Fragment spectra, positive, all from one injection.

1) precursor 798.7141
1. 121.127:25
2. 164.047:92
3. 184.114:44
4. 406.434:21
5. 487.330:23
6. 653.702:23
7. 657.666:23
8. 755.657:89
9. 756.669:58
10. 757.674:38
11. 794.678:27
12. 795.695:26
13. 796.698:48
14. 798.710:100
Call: Losses from the precursor: C3H6 to 756.669. Retention time: 11.2 min.

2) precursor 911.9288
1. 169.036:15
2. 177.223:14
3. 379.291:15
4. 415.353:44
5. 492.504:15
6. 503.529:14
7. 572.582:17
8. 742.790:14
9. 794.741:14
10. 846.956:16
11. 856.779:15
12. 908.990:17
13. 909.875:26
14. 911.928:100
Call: Not annotated. Retention time: 11.4 min.

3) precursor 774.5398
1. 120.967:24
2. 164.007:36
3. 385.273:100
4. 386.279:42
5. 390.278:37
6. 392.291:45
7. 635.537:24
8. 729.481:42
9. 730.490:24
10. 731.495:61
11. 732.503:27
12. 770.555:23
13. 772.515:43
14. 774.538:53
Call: Losses from the precursor: C2H7N to 729.481. Retention time: 11.5 min.

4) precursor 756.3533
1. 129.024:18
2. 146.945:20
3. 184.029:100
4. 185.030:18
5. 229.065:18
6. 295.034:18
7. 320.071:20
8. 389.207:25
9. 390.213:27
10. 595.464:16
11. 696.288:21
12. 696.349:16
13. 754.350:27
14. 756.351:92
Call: Candidate ion formulas, none certain: C43H54N3O5S2+ (score 0.08, explains 86%). Retention time: 11.7 min.

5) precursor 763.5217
1. 102.129:30 C6H16N+
2. 164.009:80
3. 184.076:44 C12H10NO+
4. 229.142:30 C12H21O4+
5. 345.188:39
6. 348.191:39
7. 385.280:44
8. 603.530:82 C34H71N2O6+
9. 625.510:46 C36H70N2O4P+
10. 626.516:45
11. 702.519:30
12. 723.490:38 C36H72N2O10P+ (loss of C3H4)
13. 761.514:64
14. 763.520:100 C39H76N2O10P+ (precursor)
Call: Tentatively the lipid PS 33:2 (C39H72NO10P, [M+NH4]+). This scan alone may not settle the call. (p = 0.63). Retention time: 11.8 min.

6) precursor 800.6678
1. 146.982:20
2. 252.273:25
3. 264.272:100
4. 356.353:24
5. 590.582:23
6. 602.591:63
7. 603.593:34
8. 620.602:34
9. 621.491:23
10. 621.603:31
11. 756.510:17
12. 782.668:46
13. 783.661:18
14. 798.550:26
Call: Losses from the precursor: C6H12O6 to 620.602. Retention time: 12.2 min.

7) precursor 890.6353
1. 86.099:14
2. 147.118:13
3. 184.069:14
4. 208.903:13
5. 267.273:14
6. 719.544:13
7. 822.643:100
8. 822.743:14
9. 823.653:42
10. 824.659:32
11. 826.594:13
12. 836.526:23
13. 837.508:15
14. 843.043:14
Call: By mass alone: 147.118 C11H15+. Retention time: 12.2 min.

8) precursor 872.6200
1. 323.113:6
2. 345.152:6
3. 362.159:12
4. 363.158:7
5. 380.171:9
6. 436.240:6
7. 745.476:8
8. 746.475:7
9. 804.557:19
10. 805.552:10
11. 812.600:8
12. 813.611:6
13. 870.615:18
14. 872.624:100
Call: Losses from the precursor: C2H4O2 to 812.600, C5H8 to 804.557. Retention time: 12.4 min.

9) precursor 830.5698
1. 146.981:11
2. 184.075:100 C12H10NO+
3. 264.268:15 C18H34N+
4. 267.093:9
5. 268.261:8
6. 285.100:10
7. 630.606:10
8. 645.482:8 C36H70O7P+
9. 647.508:11
10. 647.612:9 C46H79O+
11. 648.622:9
12. 769.488:11
13. 772.495:10 C44H71NO8P+ (loss of C4H10)
14. 830.568:16 C48H81NO8P+ (precursor)
Call: C48H81NO8P+; most likely C48H80NO8P as [M+H]+. No structure assigned. Class: Glycerophospholipids. (p = 0.77). Retention time: 12.5 min.

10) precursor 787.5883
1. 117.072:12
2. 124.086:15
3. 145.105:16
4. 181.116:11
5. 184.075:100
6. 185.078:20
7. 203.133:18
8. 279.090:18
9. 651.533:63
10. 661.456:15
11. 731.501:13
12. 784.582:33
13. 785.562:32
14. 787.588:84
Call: By mass alone: 124.086 C6H10N3+. Retention time: 12.6 min.

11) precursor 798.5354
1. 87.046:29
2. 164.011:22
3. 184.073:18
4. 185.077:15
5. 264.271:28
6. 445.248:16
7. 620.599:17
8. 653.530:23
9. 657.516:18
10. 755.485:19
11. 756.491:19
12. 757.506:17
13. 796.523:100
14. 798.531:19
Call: Losses from the precursor: C3H6 to 756.491, C2H8NO4P to 657.516. Retention time: 12.8 min.

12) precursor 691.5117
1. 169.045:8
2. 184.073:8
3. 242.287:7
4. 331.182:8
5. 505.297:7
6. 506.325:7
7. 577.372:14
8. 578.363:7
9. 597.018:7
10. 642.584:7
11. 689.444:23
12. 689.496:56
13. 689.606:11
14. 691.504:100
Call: Unknown. Retention time: 12.9 min.

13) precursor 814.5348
1. 164.012:14
2. 184.075:100 C12H10NO+
3. 184.121:13
4. 203.183:14
5. 221.009:13
6. 264.268:25 C18H34N+
7. 265.049:16 C16H9O4+
8. 292.920:13
9. 363.204:14 C19H33NaO3P+
10. 375.262:13 C18H41NaO4P+
11. 616.608:15
12. 627.529:21
13. 628.544:33
14. 771.516:15
Call: Best ion formula, uncertain: C45H78NNaO8P+. Another ion of the same compound would help confirm this. (p = 0.84). Retention time: 13.4 min.

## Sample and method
Sample origin: Mus musculus
Acquired on: maXis
Sample metadata: sex: female; method: extraction methanol-water (1:1); C18 positive ESI; genotype: germ free; extract: methanol-water (1:1); health: healthy
Dataset: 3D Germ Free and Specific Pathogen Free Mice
Tags: mouse
Accession: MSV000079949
